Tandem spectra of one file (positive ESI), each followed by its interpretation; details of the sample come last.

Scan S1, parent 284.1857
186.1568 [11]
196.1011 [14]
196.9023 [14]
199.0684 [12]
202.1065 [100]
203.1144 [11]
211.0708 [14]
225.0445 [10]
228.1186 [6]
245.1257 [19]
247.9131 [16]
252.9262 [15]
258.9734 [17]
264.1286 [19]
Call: Tentative composition C15H26NO4+. Much of the strong signal is not assigned to this ion. Elutes at 184 s.

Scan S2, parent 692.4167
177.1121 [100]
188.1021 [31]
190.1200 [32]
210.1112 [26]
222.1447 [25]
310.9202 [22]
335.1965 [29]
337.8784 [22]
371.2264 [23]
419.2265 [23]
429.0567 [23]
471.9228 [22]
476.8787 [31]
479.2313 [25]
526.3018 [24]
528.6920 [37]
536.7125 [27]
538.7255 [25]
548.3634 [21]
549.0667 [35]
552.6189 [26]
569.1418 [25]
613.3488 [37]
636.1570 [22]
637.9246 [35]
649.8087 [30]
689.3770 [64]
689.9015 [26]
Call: Tentative composition C42H54N5O4+. Elutes at 253 s.

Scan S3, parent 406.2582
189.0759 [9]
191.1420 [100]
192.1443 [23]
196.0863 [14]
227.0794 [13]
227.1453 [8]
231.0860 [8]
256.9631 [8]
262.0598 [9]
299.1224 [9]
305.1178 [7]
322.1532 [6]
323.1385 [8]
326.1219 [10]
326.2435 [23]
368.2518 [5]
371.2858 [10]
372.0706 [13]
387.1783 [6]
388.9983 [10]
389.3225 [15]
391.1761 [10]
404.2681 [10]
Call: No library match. Tentative formulas, best first: C23H36NO5+ (29% of fragment height). Elutes at 361 s.

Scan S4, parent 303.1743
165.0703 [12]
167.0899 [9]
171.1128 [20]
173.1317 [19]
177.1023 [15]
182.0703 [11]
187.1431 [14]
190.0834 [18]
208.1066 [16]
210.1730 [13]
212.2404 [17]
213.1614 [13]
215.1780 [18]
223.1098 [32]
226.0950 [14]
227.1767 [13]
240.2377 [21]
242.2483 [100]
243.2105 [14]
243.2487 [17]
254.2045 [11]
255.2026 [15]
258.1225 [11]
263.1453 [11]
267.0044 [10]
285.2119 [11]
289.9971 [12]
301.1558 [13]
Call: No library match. Formula: undetermined. Elutes at 443 s.

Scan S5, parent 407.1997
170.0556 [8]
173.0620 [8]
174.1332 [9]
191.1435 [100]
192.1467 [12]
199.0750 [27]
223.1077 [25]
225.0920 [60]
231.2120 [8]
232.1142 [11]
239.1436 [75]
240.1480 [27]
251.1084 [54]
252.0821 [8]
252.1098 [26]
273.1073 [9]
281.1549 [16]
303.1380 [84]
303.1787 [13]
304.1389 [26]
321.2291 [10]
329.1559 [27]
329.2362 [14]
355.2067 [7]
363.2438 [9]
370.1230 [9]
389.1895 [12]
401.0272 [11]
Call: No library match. Formula: undetermined. Losses from the precursor: H2O to 389.1895. Elutes at 445 s.

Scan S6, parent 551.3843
167.9933 [10]
178.0850 [11]
188.0713 [100] C11H10NO2+
190.0822 [11]
198.0540 [14] C12H8NO2+
205.0972 [25] C11H13N2O2+
209.0850 [16]
210.0565 [18]
210.9904 [10]
213.0697 [14] C17H9+
227.0806 [18] C13H11N2O2+
227.1173 [13] C14H15N2O+
258.0364 [11]
274.2580 [10]
289.1167 [14] C15H17N2O4+
290.2112 [11] C18H28NO2+
323.1751 [11] C20H23N2O2+
332.1162 [11]
334.0963 [11]
339.2481 [10]
347.2930 [35] C23H39O2+
383.1148 [11]
392.1347 [14]
394.2974 [12] C26H38N2O+•
433.2502 [21]
439.1326 [11]
440.2396 [12]
473.3175 [17] C31H41N2O2+ (loss of C3H10O2)
Call: Tentative composition C34H51N2O4+. Elutes at 451 s.

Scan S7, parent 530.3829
214.0849 [21]
228.1019 [10] C14H14NO2+
232.0994 [7]
260.1255 [6]
270.1116 [5] C16H16NO3+
300.1274 [7]
335.2922 [8]
371.2942 [5] C25H39O2+ (loss of C7H13NO3)
418.2186 [9]
419.2184 [5]
438.3342 [26]
439.3377 [11]
442.3657 [6] C29H48NO2+ (loss of C3H4O3)
452.3477 [8]
453.3575 [8] C27H49O5+ (loss of C5H3N)
466.3298 [51] C30H44NO3+ (loss of C2H8O2)
467.3300 [16]
470.3612 [23] C30H48NO3+ (loss of C2H4O2)
471.3720 [6]
480.3445 [40] C31H46NO3+ (loss of CH6O2)
481.3481 [14]
484.3779 [6] C31H50NO3+ (loss of CH2O2)
498.3589 [30] C31H48NO4+ (loss of CH4O)
499.3577 [10]
512.3728 [100] C32H50NO4+ (loss of H2O)
513.3763 [30]
514.3771 [10]
530.3846 [13] C32H52NO5+ precursor
Call: Likely formula C32H51NO5 ([M+H]+, ion C32H52NO5+). Elutes at 567 s.

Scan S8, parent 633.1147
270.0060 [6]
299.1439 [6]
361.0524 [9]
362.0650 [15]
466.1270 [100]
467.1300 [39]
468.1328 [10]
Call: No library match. Tentative formulas, best first: C29H26N2NaO11S+ (83% of fragment height). Elutes at 568 s.

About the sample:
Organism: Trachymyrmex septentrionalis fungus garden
Acquired on: maXis
This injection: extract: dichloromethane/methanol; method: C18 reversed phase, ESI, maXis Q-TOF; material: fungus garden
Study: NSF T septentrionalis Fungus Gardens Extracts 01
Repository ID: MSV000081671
